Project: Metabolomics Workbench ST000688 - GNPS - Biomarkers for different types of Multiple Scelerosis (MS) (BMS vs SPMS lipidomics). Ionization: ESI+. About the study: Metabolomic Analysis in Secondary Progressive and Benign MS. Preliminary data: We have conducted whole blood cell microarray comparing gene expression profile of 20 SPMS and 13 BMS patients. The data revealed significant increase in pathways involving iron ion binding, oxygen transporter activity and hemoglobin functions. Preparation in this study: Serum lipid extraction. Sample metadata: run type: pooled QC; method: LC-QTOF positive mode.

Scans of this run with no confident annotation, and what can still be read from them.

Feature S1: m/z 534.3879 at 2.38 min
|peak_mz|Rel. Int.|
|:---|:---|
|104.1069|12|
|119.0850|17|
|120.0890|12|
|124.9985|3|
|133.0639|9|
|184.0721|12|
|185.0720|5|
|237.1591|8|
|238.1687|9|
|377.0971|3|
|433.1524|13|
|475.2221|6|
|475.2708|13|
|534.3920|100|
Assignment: Low-mass fragments fit 104.1069 C5H14NO+.

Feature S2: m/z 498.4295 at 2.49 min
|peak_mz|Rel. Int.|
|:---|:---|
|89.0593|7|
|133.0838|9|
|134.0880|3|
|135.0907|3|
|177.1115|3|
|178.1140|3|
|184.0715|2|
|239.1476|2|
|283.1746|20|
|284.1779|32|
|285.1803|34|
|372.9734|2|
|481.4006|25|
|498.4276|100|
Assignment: Ion formula probably C26H58NO7+. The selected precursor is its M+2 isotope peak.

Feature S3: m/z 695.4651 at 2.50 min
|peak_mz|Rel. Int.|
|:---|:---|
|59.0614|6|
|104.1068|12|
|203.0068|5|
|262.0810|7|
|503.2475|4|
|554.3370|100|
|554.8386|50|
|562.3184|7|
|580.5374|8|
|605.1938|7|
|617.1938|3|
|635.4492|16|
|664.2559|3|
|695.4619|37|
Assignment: Low-mass fragments fit 104.1068 C5H14NO+, 59.0614 C2H7N2+.

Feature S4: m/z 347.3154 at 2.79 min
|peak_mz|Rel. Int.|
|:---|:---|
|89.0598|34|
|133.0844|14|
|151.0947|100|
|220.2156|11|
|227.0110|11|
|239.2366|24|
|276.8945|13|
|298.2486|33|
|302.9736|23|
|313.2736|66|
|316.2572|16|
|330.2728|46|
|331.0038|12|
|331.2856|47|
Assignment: Ranked ion formulas (unconfirmed): C20H43O4+ 0.57. The first would be C20H42O4 as [M+H]+. Assuming C20H43O4+: peaks explained: 331.2856 C19H39O4+, 313.2736 C19H37O3+, 151.0947 C6H15O4+.

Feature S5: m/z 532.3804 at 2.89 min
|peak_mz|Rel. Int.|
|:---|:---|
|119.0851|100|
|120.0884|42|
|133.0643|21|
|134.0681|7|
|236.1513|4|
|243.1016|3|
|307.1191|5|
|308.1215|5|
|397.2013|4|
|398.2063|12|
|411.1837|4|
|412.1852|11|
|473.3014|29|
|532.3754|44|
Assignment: Likely formula C26H56NO6P ([M+Na]+, ion C26H56NNaO6P+). This scan alone may not settle the call. Estimated probability 0.73.
Fragment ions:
- 532.3754 precursor
- 473.3014 C23H47NaO6P+ loss of C3H9N
- 308.1215 C10H24NNaO6P+
- 133.0643 C9H9O+
- 119.0851 C9H11+

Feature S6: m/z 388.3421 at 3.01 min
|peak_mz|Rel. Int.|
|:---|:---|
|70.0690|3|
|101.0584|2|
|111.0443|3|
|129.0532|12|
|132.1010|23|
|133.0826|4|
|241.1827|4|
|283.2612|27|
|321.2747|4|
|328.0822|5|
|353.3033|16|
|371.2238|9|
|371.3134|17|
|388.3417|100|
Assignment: Ion formula probably C22H46NO4+. Estimated probability 0.60.
Fragment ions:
- 388.3417 precursor
- 371.3134 C22H43O4+ loss of NH3
- 353.3033 C22H41O3+ loss of H2O + NH3
- 283.2612 C18H35O2+
- 132.1010 C6H14NO2+
- 129.0532 C6H9O3+
- 111.0443 C6H7O2+
- 101.0584 C5H9O2+
Chance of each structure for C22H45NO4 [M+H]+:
- 2-[bis(2-hydroxyethyl)amino]ethyl hexadecanoate, CCCCCCCCCCCCCCCC(=O)OCCN(CCO)CCO (0.48)
- not listed (0.52)

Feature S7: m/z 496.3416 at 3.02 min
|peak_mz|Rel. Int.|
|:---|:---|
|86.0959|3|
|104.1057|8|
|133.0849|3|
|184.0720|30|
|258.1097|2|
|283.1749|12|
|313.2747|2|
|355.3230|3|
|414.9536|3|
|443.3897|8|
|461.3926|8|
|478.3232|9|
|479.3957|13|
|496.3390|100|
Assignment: Ion formula C24H51NO7P+; adduct and structure open. This scan alone may not settle the call.

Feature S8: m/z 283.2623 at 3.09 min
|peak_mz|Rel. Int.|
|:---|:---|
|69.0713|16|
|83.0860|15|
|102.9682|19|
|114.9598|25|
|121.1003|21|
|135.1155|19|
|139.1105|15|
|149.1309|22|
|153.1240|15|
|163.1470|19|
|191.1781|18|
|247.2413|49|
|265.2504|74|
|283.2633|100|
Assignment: Ion formula probably C18H35O2+. Possibly formed in the source. Estimated probability 0.82.
Fragment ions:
- 283.2633 precursor
- 265.2504 C18H33O+ loss of H2O
- 247.2413 C18H31+ loss of 2 H2O
- 149.1309 C11H17+
- 139.1105 C9H15O+
- 135.1155 C10H15+
- 121.1003 C9H13+
- 83.0860 C6H11+

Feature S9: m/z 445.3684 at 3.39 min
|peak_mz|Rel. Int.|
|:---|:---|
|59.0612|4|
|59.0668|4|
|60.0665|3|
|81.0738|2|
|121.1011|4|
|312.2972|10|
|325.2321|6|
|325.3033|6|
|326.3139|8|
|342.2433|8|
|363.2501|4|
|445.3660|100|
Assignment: Low-mass fragments fit 121.1011 C9H13+, 59.0612 C2H7N2+.

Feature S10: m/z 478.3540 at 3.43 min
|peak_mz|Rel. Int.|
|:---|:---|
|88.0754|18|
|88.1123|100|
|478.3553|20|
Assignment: Ranked ion formulas (unconfirmed): C28H48NO5+ 0.57. The first would be C28H47NO5 as [M+H]+. Assuming C28H48NO5+: fragment formulas: 88.1123 C5H14N+, 88.0754 C4H10NO+.

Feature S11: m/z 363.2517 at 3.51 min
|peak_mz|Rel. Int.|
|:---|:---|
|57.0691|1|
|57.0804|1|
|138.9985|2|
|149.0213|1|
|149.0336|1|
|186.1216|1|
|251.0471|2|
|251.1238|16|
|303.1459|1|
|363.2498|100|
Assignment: [M+Na]+ of C20H36O4, probably Bis(2-ethylhexyl), CCCCC(CC)COC(=O)C=CC(=O)OCC(CC)CCCC. Likely class: Fatty Acyls. Estimated probability 0.72.
Fragment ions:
- 363.2498 precursor
- 251.1238 C12H20NaO4+
- 149.0213 C6H6NaO3+
- 138.9985 C4H4NaO4+
Chance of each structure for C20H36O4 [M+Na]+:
- Bis(2-ethylhexyl), CCCCC(CC)COC(=O)C=CC(=O)OCC(CC)CCCC (0.72)
- 2-Butenedioic acid (2Z)-, dioctyl ester, CCCCCCCCOC(=O)C=CC(=O)OCCCCCCCC (0.07)
- bis(6-methylheptyl) (Z)-but-2-enedioate, CC(C)CCCCCOC(=O)C=CC(=O)OCCCCCC(C)C (0.03)
- not listed (0.18)

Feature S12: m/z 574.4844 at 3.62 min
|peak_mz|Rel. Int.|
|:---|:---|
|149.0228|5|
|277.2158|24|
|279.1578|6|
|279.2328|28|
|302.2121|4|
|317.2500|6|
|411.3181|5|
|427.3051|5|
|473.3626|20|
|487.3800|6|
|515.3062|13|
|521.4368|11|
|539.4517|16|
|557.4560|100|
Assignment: Ion formula C36H64NO4+; adduct and structure open. This scan alone may not settle the call. Estimated probability 0.97.
Fragment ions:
- 557.4560 C36H61O4+ loss of NH3
- 521.4368 C36H57O2+ loss of 2 H2O + NH3
- 487.3800 C31H51O4+ loss of C5H13N
- 473.3626 C30H49O4+
- 302.2121 C19H28NO2+
- 279.2328 C18H31O2+
- 279.1578 C16H23O4+
- 277.2158 C18H29O2+
- 149.0228 C8H5O3+

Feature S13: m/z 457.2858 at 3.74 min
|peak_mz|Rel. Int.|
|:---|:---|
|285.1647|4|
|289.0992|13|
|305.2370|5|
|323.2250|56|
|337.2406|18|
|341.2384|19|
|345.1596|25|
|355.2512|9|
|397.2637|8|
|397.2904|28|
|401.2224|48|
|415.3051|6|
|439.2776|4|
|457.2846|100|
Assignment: Losses from the precursor: C4H8 to 401.2224, C2H4O2 to 397.2637.

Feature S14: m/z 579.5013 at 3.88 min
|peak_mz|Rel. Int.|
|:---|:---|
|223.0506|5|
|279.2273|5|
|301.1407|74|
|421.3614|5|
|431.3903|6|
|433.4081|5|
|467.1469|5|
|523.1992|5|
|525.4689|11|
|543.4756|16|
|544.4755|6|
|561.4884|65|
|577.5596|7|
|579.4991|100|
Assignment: Losses from the precursor: H2O to 561.4884, 2 H2O to 543.4756, 3 H2O to 525.4689.

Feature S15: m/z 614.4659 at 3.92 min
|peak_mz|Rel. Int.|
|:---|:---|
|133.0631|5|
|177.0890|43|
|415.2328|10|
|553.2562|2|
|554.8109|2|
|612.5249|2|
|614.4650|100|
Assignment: Ranked ion formulas (unconfirmed): C34H64NO8+ 0.31.

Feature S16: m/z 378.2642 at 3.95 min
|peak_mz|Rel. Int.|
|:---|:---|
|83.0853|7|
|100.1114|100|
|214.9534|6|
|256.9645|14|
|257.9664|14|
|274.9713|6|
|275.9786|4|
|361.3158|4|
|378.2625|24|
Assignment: Likely formula C22H35NO4 ([M+H]+, ion C22H36NO4+). Likely class: Benzene and substituted derivatives. Estimated probability 0.85.
Fragment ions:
- 378.2625 precursor
- 100.1114 C6H14N+
- 83.0853 C6H11+

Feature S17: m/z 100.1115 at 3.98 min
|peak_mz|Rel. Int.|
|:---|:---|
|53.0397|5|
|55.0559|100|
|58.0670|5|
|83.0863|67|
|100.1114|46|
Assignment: Ion formula probably C6H14N+. This scan alone may not settle the call.

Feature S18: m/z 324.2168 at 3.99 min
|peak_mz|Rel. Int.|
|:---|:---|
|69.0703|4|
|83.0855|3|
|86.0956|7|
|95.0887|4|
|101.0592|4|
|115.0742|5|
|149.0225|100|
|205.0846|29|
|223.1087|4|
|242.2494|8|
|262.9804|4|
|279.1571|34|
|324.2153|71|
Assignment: Losses from the precursor: C2H7N to 279.1571. Low-mass fragments fit 86.0956 C5H12N+. Ranked ion formulas (unconfirmed): C18H30NO4+ 0.46. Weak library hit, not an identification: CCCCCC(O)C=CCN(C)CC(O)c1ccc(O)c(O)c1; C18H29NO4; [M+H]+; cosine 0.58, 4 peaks.

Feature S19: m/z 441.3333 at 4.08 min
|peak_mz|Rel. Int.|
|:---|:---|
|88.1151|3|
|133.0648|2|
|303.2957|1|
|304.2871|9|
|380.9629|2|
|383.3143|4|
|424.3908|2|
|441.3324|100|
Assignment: Ranked ion formulas (unconfirmed): C24H45N2O5+ 0.08.

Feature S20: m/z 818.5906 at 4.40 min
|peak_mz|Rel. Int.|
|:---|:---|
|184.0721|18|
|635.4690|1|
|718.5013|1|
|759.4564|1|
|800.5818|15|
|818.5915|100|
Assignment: Likely formula C44H84NO10P ([M+H]+, ion C44H85NO10P+). Likely class: Glycerophospholipids. This scan alone may not settle the call. Estimated probability 0.74.
Fragment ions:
- 818.5915 precursor
- 800.5818 C44H83NO9P+ loss of H2O
- 184.0721 C5H15NO4P+

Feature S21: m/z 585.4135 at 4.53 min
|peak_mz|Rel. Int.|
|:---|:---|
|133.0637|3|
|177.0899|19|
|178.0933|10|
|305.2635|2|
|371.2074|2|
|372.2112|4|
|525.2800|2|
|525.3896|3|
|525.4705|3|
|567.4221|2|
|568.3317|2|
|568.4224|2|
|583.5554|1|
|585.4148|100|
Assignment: Losses from the precursor: C2H4O2 to 525.3896. Ranked ion formulas (unconfirmed): C31H57N2O8+ 0.09.

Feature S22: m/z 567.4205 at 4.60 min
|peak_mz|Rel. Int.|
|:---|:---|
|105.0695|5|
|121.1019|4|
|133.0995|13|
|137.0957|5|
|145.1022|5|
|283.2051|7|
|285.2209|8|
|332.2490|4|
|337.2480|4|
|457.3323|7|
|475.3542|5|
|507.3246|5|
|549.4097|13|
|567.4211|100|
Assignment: Losses from the precursor: H2O to 549.4097. Low-mass fragments fit 121.1019 C9H13+, 105.0695 C8H9+. Ranked ion formulas (unconfirmed): C32H59N2O4S+ 0.10.

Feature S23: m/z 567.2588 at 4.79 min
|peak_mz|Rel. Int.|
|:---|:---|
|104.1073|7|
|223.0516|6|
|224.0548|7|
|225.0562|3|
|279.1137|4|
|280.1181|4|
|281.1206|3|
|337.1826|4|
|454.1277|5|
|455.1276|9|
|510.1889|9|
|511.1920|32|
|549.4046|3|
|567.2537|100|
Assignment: Losses from the precursor: C4H8 to 511.1920. Low-mass fragments fit 104.1073 C5H14NO+.

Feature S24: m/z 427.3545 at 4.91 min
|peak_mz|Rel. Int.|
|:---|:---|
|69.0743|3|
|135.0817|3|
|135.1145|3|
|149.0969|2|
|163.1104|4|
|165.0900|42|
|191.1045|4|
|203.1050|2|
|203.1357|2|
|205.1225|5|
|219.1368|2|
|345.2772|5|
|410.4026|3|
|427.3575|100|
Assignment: Ion formula probably C29H47O2+. Another ion of the same compound would help confirm this. Estimated probability 0.63.
Fragment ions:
- 427.3575 precursor
- 345.2772 C23H37O2+ loss of C6H10
- 219.1368 C14H19O2+
- 205.1225 C13H17O2+
- 203.1050 C13H15O2+
- 191.1045 C12H15O2+
- 165.0900 C10H13O2+
- 163.1104 C11H15O+
- 149.0969 C10H13O+

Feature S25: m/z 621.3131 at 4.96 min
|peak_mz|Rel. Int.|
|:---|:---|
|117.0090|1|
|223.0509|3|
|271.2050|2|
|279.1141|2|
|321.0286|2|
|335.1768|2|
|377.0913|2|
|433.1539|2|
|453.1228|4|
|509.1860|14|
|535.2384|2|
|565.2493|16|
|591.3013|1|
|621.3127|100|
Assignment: Ion formula probably C33H51O7P2+. Estimated probability 0.62.
Fragment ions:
- 621.3127 precursor
- 591.3013 C32H49O6P2+ loss of CH2O
- 565.2493 C29H43O7P2+ loss of C4H8
- 535.2384 C28H41O6P2+ loss of C5H10O
- 509.1860 C25H35O7P2+
- 453.1228 C21H27O7P2+
- 433.1539 C19H31O7P2+
- 377.0913 C15H23O7P2+
- 271.2050 C19H27O+
Chance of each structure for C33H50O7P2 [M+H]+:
- CC(C)(C)c1ccc(OP2OCC3(CO2)COP(=O)(Oc2ccc(C(C)(C)C)cc2C(C)(C)C)OC3)c(C(C)(C)C)c1 (0.39)
- not listed (0.61)

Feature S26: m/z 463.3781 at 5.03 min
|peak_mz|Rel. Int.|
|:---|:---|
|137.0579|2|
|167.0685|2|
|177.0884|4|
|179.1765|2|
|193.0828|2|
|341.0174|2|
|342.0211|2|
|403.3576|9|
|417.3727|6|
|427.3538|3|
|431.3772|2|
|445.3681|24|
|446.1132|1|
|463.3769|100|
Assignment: Likely formula C29H50O4 ([M+H]+, ion C29H51O4+). Estimated probability 0.83.
Fragment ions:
- 463.3769 precursor
- 445.3681 C29H49O3+ loss of H2O
- 427.3538 C29H47O2+ loss of 2 H2O
- 417.3727 C28H49O2+ loss of CH2O2
- 403.3576 C27H47O2+ loss of C2H4O2
- 167.0685 C9H11O3+
- 137.0579 C8H9O2+
Chance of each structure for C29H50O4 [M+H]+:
- CC1=C(C)C(=O)C2(CCC(C)(O)CCCC(C)CCCC(C)CCCC(C)C)OC2(C)C1=O (0.12)
- Alpha-Tocospiro A, CC(=O)C1(O)C(C)=C(C)C(=O)C12CCC(C)(CCCC(C)CCCC(C)CCCC(C)C)O2 (0.11)
- CC1=C(CCC(C)(O)CCCC(C)CCCC(C)CCCC(C)C)C(=O)C2(C)OC2(C)C1=O (0.11)
- CC(=O)C12OC(C)(CCCC(C)CCCC(C)CCCC(C)C)CCC1(O)C(=O)C(C)=C2C (0.05)
- CC1=C2CCC(C)(CCCC(C)CCCC(C)CCCC(C)C)OC23OC3(C)C(C)(O)C1=O (0.03)
- not listed (0.58)

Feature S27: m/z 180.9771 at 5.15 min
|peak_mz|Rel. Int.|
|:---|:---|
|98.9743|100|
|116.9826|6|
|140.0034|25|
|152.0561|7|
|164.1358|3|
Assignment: Reads as inorganic or metal-containing ion. Estimated probability 0.80.

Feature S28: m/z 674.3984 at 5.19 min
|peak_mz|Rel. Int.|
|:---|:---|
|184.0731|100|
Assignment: Probably PS 28:3, C34H60NO10P, as [M+H]+. Estimated probability 0.82.
Fragment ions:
- 184.0731 C5H15NO4P+

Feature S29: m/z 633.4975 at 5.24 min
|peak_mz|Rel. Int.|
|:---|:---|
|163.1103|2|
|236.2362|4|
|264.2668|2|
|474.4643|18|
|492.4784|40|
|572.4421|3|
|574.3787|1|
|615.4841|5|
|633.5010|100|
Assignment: Probably PE-Cer 32:1;O2, C34H69N2O6P, as [M+H]+. Estimated probability 0.79.
Fragment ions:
- 633.5010 precursor
- 615.4841 C34H68N2O5P+ loss of H2O
- 572.4421 C32H63NO5P+ loss of C2H7NO
- 492.4784 C32H62NO2+
- 474.4643 C32H60NO+
- 236.2362 C16H30N+
- 163.1103 C11H15O+
